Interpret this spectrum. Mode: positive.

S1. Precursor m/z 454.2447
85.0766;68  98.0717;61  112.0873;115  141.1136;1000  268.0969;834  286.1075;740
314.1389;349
Tentative composition C23H36NO8+. This scan alone may not settle the call. Elutes at 9.5 min.

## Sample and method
Acquired on: Q Exactive
Preparation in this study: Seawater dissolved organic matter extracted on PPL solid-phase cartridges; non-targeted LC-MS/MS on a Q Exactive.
Run type: pooled QC
Dataset: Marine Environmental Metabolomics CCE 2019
